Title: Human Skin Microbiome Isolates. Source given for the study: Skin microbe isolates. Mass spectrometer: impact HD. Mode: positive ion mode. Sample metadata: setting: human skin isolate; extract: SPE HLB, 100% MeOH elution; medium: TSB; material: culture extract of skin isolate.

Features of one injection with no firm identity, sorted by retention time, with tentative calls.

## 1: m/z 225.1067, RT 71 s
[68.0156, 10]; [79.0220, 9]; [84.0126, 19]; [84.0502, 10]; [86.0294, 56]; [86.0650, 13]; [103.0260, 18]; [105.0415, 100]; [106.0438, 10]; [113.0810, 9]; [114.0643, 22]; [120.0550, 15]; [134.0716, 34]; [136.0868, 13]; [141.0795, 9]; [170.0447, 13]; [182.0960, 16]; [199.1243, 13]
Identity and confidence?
No annotation.

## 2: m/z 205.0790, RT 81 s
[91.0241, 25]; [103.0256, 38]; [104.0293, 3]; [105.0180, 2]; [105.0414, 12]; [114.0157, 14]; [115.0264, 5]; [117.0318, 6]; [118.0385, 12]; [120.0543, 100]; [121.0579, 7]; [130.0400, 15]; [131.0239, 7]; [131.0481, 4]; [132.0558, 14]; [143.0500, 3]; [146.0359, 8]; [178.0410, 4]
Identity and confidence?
Precursor loses C3H9NO2 to 114.0157.

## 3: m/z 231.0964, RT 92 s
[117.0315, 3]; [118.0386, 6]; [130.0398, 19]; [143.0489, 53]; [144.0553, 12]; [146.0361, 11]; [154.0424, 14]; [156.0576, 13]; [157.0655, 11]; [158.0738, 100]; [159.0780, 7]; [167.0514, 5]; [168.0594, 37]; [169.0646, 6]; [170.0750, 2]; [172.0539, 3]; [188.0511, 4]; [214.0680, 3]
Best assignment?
Not annotated.
